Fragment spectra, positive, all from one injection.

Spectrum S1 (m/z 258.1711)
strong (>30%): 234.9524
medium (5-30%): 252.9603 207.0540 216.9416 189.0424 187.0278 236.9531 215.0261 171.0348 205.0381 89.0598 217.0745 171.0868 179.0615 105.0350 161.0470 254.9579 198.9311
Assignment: Tentative composition C13H24NO4+. This spectrum alone may not be enough to confirm it. Some main peaks are unassigned, so the spectrum may be mixed. RT = 0.9 min

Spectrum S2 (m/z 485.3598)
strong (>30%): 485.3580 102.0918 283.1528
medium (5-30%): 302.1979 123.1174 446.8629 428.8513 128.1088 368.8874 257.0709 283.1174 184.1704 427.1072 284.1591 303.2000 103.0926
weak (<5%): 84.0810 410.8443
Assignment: [M+H]+ of C26H48N2O6; a weak lead is CC1(C)CC(OC(=O)CCC(=O)OC2CC(C)(C)N(CCO)C(C)(C)C2)CC(C)(C)N1CCO or something close to it. Confidence 0.52. RT = 1.6 min.
Fragment ions: 84.0810 = C5H10N+; 102.0918 = C5H12NO+; 123.1174 = C9H15+; 128.1088 = C7H14NO+; 184.1704 = C11H22NO+; 283.1528 = C15H23O5+; 302.1979 = C15H28NO5+; 485.3580 = C26H49N2O6+ (precursor)
Possible structures for C26H48N2O6 [M+H]+ (probability): CC1(C)CC(OC(=O)CCC(=O)OC2CC(C)(C)N(CCO)C(C)(C)C2)CC(C)(C)N1CCO: 39%; CCON1C(C)(C)CC(OC(=O)CCC(=O)OC2CC(C)(C)N(OCC)C(C)(C)C2)CC1(C)C: 6%; other: 55%

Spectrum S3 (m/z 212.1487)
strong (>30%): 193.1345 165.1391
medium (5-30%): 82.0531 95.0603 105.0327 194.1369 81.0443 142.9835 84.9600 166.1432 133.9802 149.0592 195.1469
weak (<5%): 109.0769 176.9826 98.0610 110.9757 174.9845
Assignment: Likely formula C11H18N2O2 ([M+H]+, ion C11H19N2O2+). The selected precursor is its M+1 isotope peak. Confidence 0.82. RT = 2.2 min

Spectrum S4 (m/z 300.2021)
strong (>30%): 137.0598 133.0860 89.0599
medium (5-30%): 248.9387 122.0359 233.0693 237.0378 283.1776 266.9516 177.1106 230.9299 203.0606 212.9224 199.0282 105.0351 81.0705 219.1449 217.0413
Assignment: Likely Hexaethylene glycol, OCCOCCOCCOCCOCCOCCO (C12H26O7, [M+NH4]+). Likely class: Organooxygen compounds. Confidence 0.89. RT = 2.0 min.
Fragment ions: 81.0705 = C6H9+; 89.0599 = C4H9O2+ (*CCOCCO); 105.0351 = C7H5O+; 133.0860 = C6H13O3+ (*CCOCCOCCO); 137.0598 = C8H9O2+; 283.1776 = C12H27O7+ loss of NH3
Possible structures for C12H26O7 [M+NH4]+ (probability): Hexaethylene glycol, OCCOCCOCCOCCOCCOCCO: 89%; other: 11%

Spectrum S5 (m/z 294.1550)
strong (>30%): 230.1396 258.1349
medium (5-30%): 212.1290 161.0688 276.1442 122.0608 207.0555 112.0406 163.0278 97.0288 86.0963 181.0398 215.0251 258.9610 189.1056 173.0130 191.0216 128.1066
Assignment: Likely formula C12H23NO7 ([M+H]+, ion C12H24NO7+). Confidence 0.90. RT = 0.4 min.
Fragment ions: 86.0963 = C5H12N+; 97.0288 = C5H5O2+; 112.0406 = C5H6NO2+; 122.0608 = C7H8NO+; 128.1066 = C7H14NO+; 212.1290 = C11H18NO3+ loss of CH6O4; 230.1396 = C11H20NO4+ loss of CH2O2 + H2O; 258.1349 = C12H20NO5+ loss of 2 H2O; 276.1442 = C12H22NO6+ loss of H2O

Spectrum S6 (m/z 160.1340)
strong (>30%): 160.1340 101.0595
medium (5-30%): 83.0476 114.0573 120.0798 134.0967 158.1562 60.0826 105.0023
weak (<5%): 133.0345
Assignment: Ion formula C8H18NO2+; adduct and structure open. A better scan would help confirm this. Confidence 0.96. RT = 0.3 min.
Fragment ions: 60.0826 = C3H10N+; 83.0476 = C5H7O+ loss of C3H11NO; 101.0595 = C5H9O2+ loss of C3H9N; 160.1340 = C8H18NO2+ (precursor)

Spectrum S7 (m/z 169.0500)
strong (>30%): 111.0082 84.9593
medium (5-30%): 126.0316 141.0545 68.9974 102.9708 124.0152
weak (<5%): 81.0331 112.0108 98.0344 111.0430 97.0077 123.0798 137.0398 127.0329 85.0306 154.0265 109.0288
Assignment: [M+H]+ of C8H8O4; best candidate, uncertain: 2,6-Dimethoxyquinone, COC1=CC(=O)C=C(OC)C1=O. Confidence 0.59. RT = 1.7 min.
Fragment ions: 68.9974 = C3HO2+; 81.0331 = C5H5O+ loss of C3H4O3; 111.0082 = C5H3O3+ loss of C3H6O; 141.0545 = C7H9O3+ loss of CO
Possible structures for C8H8O4 [M+H]+ (probability): 2,6-Dimethoxyquinone, COC1=CC(=O)C=C(OC)C1=O: 59%; 2,5-Dimethoxy-1,4-benzoquinone, COC1=CC(=O)C(OC)=CC1=O: 14%; 4,5-dimethoxycyclohexa-3,5-diene-1,2-dione, COC1=CC(=O)C(=O)C=C1OC: 5%; 3,5-dimethoxycyclohexa-3,5-diene-1,2-dione, COC1=CC(=O)C(=O)C(OC)=C1: 4%; other: 18%

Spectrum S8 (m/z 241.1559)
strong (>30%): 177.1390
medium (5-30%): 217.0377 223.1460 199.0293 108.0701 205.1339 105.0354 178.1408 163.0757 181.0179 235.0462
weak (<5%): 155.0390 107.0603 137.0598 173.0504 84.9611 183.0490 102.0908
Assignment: Formula candidates: C12H21N2O3+ (score 0.72, explains 53%). If right, neutral C12H20N2O3, [M+H]+. If C12H21N2O3+: assigned ions: 223.1460 C12H19N2O2+, 205.1339 C12H17N2O+, 177.1390 C11H17N2+, 163.0757 C10H11O2+, 137.0598 C8H9O2+, 107.0603 C6H7N2+, 105.0354 C7H5O+, 102.0908 C5H12NO+. Precursor loses H2O to 223.1460, CH2O2 + H2O to 177.1390. RT = 1.9 min

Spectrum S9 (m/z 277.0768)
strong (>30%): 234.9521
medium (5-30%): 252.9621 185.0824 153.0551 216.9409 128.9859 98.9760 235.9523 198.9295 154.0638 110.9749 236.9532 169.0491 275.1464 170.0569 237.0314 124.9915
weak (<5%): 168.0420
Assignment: Ion formula C12H13N4O2S+; adduct and structure open. A better scan would help confirm this. Some main peaks are unassigned, so the spectrum may be mixed. RT = 2.4 min

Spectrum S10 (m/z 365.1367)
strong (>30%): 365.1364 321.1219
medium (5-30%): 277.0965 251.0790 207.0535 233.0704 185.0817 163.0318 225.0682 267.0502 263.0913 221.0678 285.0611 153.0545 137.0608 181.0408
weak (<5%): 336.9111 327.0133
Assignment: Ion formula C20H22NaO5+; adduct and structure open. Another ion of the same compound would help confirm this. RT = 2.0 min

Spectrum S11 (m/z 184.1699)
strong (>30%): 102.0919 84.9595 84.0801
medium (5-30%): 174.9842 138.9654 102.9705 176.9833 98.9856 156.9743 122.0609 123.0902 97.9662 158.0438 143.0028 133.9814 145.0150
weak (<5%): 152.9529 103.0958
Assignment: Likely formula C11H21NO ([M+H]+, ion C11H22NO+). Confidence 0.84. RT = 0.6 min.
Fragment ions: 84.0801 = C5H10N+; 102.0919 = C5H12NO+ loss of C6H10

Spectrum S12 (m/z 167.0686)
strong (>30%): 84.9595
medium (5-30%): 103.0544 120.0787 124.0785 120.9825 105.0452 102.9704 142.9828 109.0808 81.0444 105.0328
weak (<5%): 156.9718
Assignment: Tentative composition C9H11O3+. A better scan would help confirm this. Some main peaks are unassigned, so the spectrum may be mixed. RT = 0.6 min

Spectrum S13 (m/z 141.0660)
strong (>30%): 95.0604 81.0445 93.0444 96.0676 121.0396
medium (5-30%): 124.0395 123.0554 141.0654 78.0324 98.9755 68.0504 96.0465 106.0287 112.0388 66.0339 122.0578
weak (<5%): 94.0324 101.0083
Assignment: [M+H]+ of C6H8N2O2; best candidate, uncertain: imidazole propionate, O=C(O)CCc1c[nH]cn1. Likely class: Azoles. Confidence 0.65. RT = 0.3 min.
Fragment ions: 66.0339 = C4H4N+ loss of C2H5NO2; 68.0504 = C4H6N+ loss of C2H3NO2; 78.0324 = C5H4N+ loss of CH5NO2; 81.0445 = C4H5N2+ loss of C2H4O2; 93.0444 = C5H5N2+ loss of CH4O2; 95.0604 = C5H7N2+ loss of CH2O2; 106.0287 = C6H4NO+ loss of H2O + NH3; 112.0388 = C5H6NO2+ loss of CH3N; 123.0554 = C6H7N2O+ loss of H2O; 124.0395 = C6H6NO2+ loss of NH3; 141.0654 = C6H9N2O2+ (precursor)
Possible structures for C6H8N2O2 [M+H]+ (probability): imidazole propionate, O=C(O)CCc1c[nH]cn1: 65%; other: 35%

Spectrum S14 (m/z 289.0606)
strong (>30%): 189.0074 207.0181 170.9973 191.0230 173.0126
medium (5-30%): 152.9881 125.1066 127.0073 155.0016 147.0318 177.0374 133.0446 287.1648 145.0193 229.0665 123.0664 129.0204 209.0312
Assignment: Reads as metal adduct ion. Confidence 0.63. RT = 0.4 min

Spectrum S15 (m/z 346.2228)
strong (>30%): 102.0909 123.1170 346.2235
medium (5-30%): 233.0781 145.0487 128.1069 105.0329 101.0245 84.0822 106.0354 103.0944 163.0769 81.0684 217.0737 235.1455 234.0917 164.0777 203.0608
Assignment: Likely formula C17H31NO6 ([M+H]+, ion C17H32NO6+). A better scan would help confirm this. Confidence 0.83. RT = 1.1 min.
Fragment ions: 81.0684 = C6H9+; 84.0822 = C5H10N+; 101.0245 = C4H5O3+; 102.0909 = C5H12NO+; 105.0329 = C7H5O+; 123.1170 = C9H15+; 128.1069 = C7H14NO+; 145.0487 = C6H9O4+; 163.0769 = C10H11O2+; 346.2235 = C17H32NO6+ (precursor)
Possible structures for C17H31NO6 [M+H]+ (probability): CC1(C)CC(OC(=O)CCC(=O)OCCO)CC(C)(C)N1CCO (in silico): 11%; CC1(C)CC(OCCOC(=O)CCC(=O)O)CC(C)(C)N1CCO (in silico): 3%; other: 86%

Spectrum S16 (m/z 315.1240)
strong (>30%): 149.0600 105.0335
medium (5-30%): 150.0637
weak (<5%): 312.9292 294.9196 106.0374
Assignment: Likely Diethylene glycol dibenzoate, O=C(OCCOCCOC(=O)c1ccccc1)c1ccccc1 (C18H18O5, [M+H]+). A better scan would help confirm this. Confidence 0.86. RT = 0.0 min.
Fragment ions: 105.0335 = C7H5O+ benzoyl; 149.0600 = C9H9O2+ (*CCOC(=O)c1ccccc1)
Possible structures for C18H18O5 [M+H]+ (probability): Diethylene glycol dibenzoate, O=C(OCCOCCOC(=O)c1ccccc1)c1ccccc1: 86%; other: 14%

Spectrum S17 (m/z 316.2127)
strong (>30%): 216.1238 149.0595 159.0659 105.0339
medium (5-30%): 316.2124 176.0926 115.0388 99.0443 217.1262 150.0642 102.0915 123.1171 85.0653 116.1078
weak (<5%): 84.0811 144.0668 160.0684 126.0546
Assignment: [M+H]+ of C16H29NO5; a weak lead is COC(=O)CCC(=O)OCCN1C(C)(C)CC(O)CC1(C)C or something close to it. Confidence 0.52. RT = 1.4 min.
Fragment ions: 84.0811 = C5H10N+; 85.0653 = C5H9O+; 99.0443 = C5H7O2+; 102.0915 = C5H12NO+; 105.0339 = C7H5O+; 115.0388 = C5H7O3+; 116.1078 = C6H14NO+; 123.1171 = C9H15+; 144.0668 = C6H10NO3+; 149.0595 = C9H9O2+; 159.0659 = C7H11O4+; 176.0926 = C7H14NO4+; 216.1238 = C10H18NO4+; 316.2124 = C16H30NO5+ (precursor)
Possible structures for C16H29NO5 [M+H]+ (probability): COC(=O)CCC(=O)OCCN1C(C)(C)CC(O)CC1(C)C: 41%; C=C(CC(=O)OC)OOCCN1C(C)(C)CC(O)CC1(C)C: 7%; COC(=O)CCC(=O)OCCN1C(C)(C)CCC(O)C1(C)C: 5%; other: 47%

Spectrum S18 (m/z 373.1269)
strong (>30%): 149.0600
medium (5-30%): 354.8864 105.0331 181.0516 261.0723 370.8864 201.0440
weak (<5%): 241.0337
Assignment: Formula candidates: C15H21N2O9+ (score 0.11, explains 76%). RT = 2.3 min

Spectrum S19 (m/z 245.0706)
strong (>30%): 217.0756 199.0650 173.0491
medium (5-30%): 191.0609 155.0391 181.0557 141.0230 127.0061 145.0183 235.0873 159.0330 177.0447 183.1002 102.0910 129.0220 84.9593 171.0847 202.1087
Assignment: Formula candidates: C8H13N4O3S+ (score 0.55, explains 86%). If right, neutral C8H12N4O3S, [M+H]+. If C8H13N4O3S+: fragments: 217.0756 C7H13N4O2S+, 199.0650 C7H11N4OS+, 191.0609 C5H11N4O2S+, 181.0557 C7H9N4S+, 177.0447 C4H9N4O2S+, 173.0491 C5H9N4OS+, 159.0330 C4H7N4OS+, 155.0391 C5H7N4S+, 141.0230 C4H5N4S+, 102.0910 C5H12NO+. Precursor loses CO to 217.0756, CH2O2 to 199.0650, CH2O2 + H2O to 181.0557. RT = 0.9 min

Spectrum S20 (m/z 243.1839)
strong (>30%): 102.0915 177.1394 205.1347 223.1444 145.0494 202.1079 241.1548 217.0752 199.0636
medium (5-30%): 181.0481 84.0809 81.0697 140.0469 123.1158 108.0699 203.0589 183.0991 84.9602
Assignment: Fragments with one fitting formula: 84.0809 C5H10N+. Possible markers: 84.0809 (lysine or pipecolate immonium). RT = 1.1 min

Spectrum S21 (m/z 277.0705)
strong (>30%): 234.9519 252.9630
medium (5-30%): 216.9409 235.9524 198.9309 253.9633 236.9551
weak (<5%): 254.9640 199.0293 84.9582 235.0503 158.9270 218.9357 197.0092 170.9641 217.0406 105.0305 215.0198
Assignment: Reads as inorganic or metal-containing ion. Confidence 0.80. RT = 1.8 min

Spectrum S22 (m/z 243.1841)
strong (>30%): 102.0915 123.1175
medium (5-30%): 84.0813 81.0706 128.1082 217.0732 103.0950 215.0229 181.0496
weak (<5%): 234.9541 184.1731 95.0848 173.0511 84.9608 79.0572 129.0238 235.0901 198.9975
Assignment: Fragments with one fitting formula: 123.1175 C9H15+, 84.0813 C5H10N+, 81.0706 C6H9+. Possible markers: 84.0813 (lysine or pipecolate immonium). RT = 1.5 min

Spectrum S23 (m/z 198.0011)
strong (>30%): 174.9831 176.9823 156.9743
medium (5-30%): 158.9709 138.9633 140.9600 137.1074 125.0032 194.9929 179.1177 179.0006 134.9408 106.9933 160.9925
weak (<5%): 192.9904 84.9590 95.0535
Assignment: Reads as inorganic or metal-containing ion. Confidence 0.80. RT = 1.7 min

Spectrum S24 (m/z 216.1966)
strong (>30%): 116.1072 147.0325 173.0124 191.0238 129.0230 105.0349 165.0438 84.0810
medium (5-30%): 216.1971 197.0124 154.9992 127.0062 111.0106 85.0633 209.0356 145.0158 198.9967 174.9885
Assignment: Tentative composition C12H26NO2+. Some main peaks are unassigned, so the spectrum may be mixed. RT = 0.5 min

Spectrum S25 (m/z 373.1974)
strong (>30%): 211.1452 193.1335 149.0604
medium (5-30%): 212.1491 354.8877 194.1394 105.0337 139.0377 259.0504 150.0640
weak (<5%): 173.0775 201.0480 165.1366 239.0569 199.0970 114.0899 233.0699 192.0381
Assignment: Tentative composition C17H29N2O7+. Confidence 0.61. RT = 1.5 min.
Fragment ions: 105.0337 = C7H5O+; 139.0377 = C7H7O3+; 149.0604 = C9H9O2+; 193.1335 = C11H17N2O+; 211.1452 = C11H19N2O2+

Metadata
Sample origin: Homo sapiens
MS platform: impact
Method: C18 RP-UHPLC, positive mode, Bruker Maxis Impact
Material: Stool
Project: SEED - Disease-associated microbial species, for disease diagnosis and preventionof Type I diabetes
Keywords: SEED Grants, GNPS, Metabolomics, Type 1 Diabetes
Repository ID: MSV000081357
